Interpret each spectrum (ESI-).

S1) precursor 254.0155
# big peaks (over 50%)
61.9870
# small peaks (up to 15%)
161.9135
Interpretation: Candidate ion formulas, none certain: C7H12NO5S2-, score 0.54. Retention 3.3 min. Collision energy 30.

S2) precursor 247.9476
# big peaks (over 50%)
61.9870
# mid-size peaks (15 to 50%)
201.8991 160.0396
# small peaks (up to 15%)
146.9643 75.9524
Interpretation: Reads as inorganic or metal-containing ion. Estimated probability 0.80. Retention 3.3 min. Collision energy 30.

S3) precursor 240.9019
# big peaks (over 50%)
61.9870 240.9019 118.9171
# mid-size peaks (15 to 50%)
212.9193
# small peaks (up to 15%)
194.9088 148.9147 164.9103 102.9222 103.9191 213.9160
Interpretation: Reads as inorganic or metal-containing ion. Estimated probability 0.80. Retention 3.3 min. Collision energy 30.

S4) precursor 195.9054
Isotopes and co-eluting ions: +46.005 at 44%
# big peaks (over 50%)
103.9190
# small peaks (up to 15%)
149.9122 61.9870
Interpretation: Reads as inorganic or metal-containing ion. Estimated probability 0.80. Retention 3.3 min. Collision energy 30.

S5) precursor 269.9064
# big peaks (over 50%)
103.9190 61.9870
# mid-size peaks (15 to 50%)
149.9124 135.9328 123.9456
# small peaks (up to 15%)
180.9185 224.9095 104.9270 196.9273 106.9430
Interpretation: Reads as inorganic or metal-containing ion. Estimated probability 0.80. Retention 3.4 min. Collision energy 30.

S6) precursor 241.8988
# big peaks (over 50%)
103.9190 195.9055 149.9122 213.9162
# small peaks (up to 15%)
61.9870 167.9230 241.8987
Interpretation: Reads as inorganic or metal-containing ion. Estimated probability 0.80. Retention 3.4 min. Collision energy 30.

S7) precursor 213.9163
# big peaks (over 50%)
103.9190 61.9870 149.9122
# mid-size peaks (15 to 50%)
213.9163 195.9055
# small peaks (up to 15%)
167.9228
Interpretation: Reads as inorganic or metal-containing ion. Estimated probability 0.80. Retention 3.4 min. Collision energy 30.

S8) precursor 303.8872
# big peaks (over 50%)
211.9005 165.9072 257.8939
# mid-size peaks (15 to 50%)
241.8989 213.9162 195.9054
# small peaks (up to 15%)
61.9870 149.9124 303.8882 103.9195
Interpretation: Reads as inorganic or metal-containing ion. Estimated probability 0.80. Retention 3.4 min. Collision energy 30.

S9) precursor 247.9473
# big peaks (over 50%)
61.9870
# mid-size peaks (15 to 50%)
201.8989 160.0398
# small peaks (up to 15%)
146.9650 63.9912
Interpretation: Reads as inorganic or metal-containing ion. Estimated probability 0.80. Retention 3.4 min. Collision energy 30.

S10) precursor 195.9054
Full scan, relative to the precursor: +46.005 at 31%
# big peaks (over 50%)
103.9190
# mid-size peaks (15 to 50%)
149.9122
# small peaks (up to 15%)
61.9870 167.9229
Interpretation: Reads as inorganic or metal-containing ion. Estimated probability 0.80. Retention 3.4 min. Collision energy 30.

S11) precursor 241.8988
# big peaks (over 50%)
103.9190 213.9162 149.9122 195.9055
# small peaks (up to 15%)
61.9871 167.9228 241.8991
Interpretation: Reads as inorganic or metal-containing ion. Estimated probability 0.80. Retention 3.4 min. Collision energy 30.

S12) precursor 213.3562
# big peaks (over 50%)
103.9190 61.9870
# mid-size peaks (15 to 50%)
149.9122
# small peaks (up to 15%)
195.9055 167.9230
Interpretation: Reads as inorganic or metal-containing ion. Estimated probability 0.80. Retention 3.4 min. Collision energy 30.

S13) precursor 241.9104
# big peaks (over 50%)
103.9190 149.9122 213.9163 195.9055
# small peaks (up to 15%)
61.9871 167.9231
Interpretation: Reads as inorganic or metal-containing ion. Estimated probability 0.80. The spectrum may be mixed. Retention 3.4 min. Collision energy 30.

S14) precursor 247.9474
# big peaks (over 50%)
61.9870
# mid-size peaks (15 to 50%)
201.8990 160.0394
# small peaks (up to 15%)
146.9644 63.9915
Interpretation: Reads as inorganic or metal-containing ion. Estimated probability 0.80. Retention 3.4 min. Collision energy 30.

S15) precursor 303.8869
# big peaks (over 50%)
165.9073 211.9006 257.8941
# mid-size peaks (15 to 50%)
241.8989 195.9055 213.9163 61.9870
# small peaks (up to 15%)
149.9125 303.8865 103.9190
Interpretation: Reads as inorganic or metal-containing ion. Estimated probability 0.80. Retention 3.4 min. Collision energy 30.

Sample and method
Organism: Arabidopsis thaliana
Acquired on: Thermo Q Exactive HF hybrid Orbitrap
Preparation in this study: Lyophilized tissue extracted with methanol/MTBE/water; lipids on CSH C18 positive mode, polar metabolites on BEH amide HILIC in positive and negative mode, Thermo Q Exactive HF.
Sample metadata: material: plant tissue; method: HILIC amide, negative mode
Study: Arabidopsis Nit1 knockout metabolomics
Repository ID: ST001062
